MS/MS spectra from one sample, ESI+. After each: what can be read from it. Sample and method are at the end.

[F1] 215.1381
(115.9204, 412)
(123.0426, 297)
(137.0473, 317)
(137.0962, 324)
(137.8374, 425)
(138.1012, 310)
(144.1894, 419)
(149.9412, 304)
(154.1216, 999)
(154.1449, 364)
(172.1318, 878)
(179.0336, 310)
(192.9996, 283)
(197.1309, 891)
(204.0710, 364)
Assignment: Ion formula C10H19N2O3+; adduct and structure open. A better scan would help confirm this. Observed at 158 s.

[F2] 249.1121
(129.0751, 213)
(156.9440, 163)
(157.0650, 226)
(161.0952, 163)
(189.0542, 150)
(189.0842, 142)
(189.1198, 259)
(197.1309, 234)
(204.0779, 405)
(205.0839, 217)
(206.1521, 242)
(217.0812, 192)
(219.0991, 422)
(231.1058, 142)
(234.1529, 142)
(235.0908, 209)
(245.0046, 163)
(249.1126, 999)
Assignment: Tentative composition C14H17O4+. Observed at 168 s.

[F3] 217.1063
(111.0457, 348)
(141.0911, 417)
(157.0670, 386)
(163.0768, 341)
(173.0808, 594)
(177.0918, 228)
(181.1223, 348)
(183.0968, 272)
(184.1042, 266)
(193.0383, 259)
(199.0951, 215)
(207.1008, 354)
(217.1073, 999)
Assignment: Ion formula C10H17O5+; adduct and structure open. A better scan would help confirm this. Observed at 168 s.

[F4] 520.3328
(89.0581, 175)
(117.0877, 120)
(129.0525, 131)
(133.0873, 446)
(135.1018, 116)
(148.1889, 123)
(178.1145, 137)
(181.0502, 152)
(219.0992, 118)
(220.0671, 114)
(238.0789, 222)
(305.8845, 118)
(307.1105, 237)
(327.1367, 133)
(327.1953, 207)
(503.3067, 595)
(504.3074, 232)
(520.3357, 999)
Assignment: Ion formula C22H50NO12+; adduct and structure open. A better scan would help confirm this. Observed at 169 s.

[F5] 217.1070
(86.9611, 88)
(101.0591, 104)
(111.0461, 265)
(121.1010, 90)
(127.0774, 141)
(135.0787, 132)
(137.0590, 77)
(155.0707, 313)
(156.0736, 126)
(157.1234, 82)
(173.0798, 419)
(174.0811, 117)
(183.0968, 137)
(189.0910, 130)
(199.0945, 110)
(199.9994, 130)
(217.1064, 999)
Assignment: [M+Na]+ of C9H14N4O; a weak lead is Azimexon, CC(C)(N1CC1C#N)N1CC1C(N)=O or something close to it. Observed at 171 s.

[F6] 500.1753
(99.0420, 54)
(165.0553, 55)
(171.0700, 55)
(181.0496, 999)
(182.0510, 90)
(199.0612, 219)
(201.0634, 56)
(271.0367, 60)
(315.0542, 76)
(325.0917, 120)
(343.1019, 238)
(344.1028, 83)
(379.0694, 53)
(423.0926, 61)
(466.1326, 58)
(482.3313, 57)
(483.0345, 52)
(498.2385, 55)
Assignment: Ion C22H30NO12+, likely [M+NH4]+ of C22H26O12; structure open. Observed at 176 s.
Assigned peaks: m/z 165.0553 C9H9O3+; m/z 181.0496 C9H9O4+; m/z 199.0612 C9H11O5+; m/z 315.0542 C9H15O12+; m/z 325.0917 C15H17O8+; m/z 343.1019 C15H19O9+; m/z 423.0926 C19H19O11+; m/z 466.1326 C21H24NO11+
Chance of each structure for C22H26O12 [M+NH4]+: 4-Hydroxy-2-methoxyphenol 1-O-(6-O-syringoyl)glucoside, COc1cc(O)ccc1OC1OC(COC(=O)c2cc(OC)c(O)c(OC)c2)C(O)C(O)C1O 37%; COc1cc(OC2OC(COC(=O)c3cc(OC)c(O)c(OC)c3)C(O)C(O)C2O)ccc1O 13%; COc1ccc(OC2OC(COC(=O)c3cc(OC)c(O)c(OC)c3)C(O)C(O)C2O)c(O)c1 10%; not listed 40%

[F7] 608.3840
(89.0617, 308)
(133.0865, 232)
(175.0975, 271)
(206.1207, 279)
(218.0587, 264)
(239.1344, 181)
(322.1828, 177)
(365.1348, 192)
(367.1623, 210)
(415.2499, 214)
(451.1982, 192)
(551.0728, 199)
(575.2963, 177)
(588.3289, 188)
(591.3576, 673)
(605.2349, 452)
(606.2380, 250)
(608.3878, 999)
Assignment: Ion formula C26H58NO14+; adduct and structure open. A better scan would help confirm this. Observed at 179 s.

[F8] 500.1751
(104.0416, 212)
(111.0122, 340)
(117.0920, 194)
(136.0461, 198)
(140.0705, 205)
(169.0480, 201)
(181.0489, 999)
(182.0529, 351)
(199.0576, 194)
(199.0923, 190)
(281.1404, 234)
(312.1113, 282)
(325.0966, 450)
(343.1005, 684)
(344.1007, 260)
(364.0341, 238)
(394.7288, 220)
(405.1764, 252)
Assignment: Ion formula C22H30NO12+; adduct and structure open. A better scan would help confirm this. Observed at 179 s.

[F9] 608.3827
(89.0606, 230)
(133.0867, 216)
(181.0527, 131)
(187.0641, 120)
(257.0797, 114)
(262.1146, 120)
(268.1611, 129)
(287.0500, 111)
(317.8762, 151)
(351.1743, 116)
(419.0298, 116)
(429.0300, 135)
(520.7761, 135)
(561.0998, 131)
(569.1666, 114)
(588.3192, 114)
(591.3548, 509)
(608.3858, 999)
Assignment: Tentative composition C26H58NO14+. A better scan would help confirm this. Observed at 182 s.

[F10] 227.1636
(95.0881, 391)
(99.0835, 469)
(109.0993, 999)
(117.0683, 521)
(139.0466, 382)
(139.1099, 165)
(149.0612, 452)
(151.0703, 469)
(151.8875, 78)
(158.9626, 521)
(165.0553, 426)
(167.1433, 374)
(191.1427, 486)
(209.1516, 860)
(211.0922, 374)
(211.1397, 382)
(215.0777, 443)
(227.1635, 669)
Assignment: Tentative composition C13H23O3+. Much of the strong signal is not assigned to this ion. Observed at 182 s.

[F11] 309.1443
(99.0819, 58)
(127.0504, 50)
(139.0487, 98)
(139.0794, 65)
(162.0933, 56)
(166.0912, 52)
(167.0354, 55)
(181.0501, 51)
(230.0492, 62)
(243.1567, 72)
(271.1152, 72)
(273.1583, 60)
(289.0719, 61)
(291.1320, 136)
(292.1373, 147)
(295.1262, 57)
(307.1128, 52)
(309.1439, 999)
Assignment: Tentative composition C15H21N2O5+. A better scan would help confirm this. Observed at 183 s.

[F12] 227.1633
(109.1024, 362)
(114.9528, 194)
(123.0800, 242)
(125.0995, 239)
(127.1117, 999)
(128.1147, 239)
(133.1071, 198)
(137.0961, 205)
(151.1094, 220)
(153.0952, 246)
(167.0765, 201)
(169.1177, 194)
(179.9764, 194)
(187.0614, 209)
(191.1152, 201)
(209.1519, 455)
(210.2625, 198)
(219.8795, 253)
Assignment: Tentative composition C13H23O3+. Much of the strong signal is not assigned to this ion. Observed at 183 s.

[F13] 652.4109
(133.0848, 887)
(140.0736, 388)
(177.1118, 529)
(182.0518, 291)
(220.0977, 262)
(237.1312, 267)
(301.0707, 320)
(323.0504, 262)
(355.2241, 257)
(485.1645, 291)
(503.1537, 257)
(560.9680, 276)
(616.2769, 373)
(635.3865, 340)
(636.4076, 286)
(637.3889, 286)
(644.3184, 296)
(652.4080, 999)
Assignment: Tentative composition C28H62NO15+. Observed at 184 s.

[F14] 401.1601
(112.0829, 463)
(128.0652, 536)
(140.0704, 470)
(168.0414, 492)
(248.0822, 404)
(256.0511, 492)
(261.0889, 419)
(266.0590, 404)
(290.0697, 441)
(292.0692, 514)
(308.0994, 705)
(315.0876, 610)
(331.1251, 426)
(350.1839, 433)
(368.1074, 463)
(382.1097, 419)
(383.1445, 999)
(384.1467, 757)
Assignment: Tentative composition C22H25O7+. A better scan would help confirm this. Much of the strong signal is not assigned to this ion. Observed at 190 s.

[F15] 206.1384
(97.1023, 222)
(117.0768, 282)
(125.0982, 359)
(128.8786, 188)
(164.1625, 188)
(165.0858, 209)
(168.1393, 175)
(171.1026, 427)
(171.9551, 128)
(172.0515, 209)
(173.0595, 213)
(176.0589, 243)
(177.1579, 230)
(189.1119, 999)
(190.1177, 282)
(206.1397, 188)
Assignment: Tentative composition C9H20NO4+. Observed at 193 s.

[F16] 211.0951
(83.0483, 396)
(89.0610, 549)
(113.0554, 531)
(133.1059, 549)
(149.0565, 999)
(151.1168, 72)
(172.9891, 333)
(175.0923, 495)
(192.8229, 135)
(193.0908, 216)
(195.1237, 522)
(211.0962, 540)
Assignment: Ion formula C11H15O4+; adduct and structure open. A better scan would help confirm this. Much of the strong signal is not assigned to this ion. Observed at 196 s.

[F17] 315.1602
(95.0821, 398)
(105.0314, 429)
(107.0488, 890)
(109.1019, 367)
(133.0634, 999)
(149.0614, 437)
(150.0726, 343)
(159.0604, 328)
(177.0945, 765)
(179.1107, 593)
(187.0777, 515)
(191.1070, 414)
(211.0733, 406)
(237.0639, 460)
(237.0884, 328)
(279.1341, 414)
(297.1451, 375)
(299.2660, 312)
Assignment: Ion C19H23O4+, likely [M+H]+ of C19H22O4; structure open. Much of the strong signal is not assigned to this ion. Observed at 199 s.

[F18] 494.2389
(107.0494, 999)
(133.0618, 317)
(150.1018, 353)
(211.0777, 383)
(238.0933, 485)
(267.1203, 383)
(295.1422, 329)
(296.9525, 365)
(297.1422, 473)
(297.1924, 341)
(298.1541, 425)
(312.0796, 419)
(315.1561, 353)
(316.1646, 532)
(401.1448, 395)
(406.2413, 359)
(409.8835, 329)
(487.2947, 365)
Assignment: Ion formula C25H36NO9+; adduct and structure open. A better scan would help confirm this. Observed at 200 s.

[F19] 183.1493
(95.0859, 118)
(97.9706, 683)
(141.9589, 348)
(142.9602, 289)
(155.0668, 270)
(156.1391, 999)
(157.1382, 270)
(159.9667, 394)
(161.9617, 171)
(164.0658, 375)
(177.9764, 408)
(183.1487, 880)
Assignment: Tentative composition C10H19N2O+. Much of the strong signal is not assigned to this ion. Observed at 202 s.

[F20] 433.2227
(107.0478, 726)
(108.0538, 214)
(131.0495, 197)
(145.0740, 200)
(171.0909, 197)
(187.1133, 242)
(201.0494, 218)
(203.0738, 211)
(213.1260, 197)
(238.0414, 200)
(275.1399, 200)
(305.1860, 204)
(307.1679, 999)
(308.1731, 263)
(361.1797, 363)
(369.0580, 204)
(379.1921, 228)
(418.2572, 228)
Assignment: Tentative composition C24H33O7+. A better scan would help confirm this. Much of the strong signal is not assigned to this ion. Observed at 221 s.

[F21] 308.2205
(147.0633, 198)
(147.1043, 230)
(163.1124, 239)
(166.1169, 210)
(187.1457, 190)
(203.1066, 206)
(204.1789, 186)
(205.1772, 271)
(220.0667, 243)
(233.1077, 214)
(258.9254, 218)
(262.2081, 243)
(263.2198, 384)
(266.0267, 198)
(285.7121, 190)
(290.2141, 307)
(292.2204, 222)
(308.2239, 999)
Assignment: Tentative composition C18H30NO3+. A better scan would help confirm this. Much of the strong signal is not assigned to this ion. Observed at 229 s.

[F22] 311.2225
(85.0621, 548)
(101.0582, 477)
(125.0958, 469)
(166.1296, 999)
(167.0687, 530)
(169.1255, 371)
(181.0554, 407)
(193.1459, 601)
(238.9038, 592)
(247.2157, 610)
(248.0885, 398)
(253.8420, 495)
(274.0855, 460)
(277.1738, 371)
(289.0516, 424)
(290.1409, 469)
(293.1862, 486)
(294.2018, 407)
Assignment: Tentative composition C18H31O4+. A better scan would help confirm this. Much of the strong signal is not assigned to this ion. Observed at 236 s.

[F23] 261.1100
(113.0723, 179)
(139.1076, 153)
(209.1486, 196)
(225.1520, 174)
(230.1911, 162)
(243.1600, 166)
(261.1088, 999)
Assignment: Tentative composition C13H18NaO4+. A better scan would help confirm this. Observed at 244 s.

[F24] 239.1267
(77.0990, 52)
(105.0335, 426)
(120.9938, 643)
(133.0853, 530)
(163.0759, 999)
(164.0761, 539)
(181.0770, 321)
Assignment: Ion C13H19O4+, likely [M+H]+ of C13H18O4; structure open. Class: Benzene and substituted derivatives. A better scan would help confirm this. Observed at 245 s.
Assigned peaks: m/z 105.0335 C7H5O+; m/z 133.0853 C6H13O3+; m/z 163.0759 C10H11O2+
Chance of each structure for C13H18O4 [M+H]+: 1-(2-hydroxypropoxy)propan-2-yl benzoate, CC(O)COCC(C)OC(=O)c1ccccc1 17%; 1-(1-hydroxypropan-2-yloxy)propan-2-yl benzoate, CC(CO)OCC(C)OC(=O)c1ccccc1 8%; 2-(2-hydroxypropoxy)propyl benzoate, CC(O)COC(C)COC(=O)c1ccccc1 8%; 3-(3-hydroxypropoxy)propyl benzoate, O=C(OCCCOCCCO)c1ccccc1 5%; 2-(1-hydroxypropan-2-yloxy)propyl benzoate, CC(CO)OC(C)COC(=O)c1ccccc1 4%; not listed 58%

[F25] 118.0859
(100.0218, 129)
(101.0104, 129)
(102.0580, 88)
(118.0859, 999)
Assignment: Tentative composition C5H12NO2+. A better scan would help confirm this. Observed at 246 s.

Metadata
Source: Homo sapiens
MS platform: maXis
Run details: method: C18 positive ESI, maXis Q-TOF; treatment: personal products resumed; time: week 9; clinical group: healthy; material: skin swab, Arm
Data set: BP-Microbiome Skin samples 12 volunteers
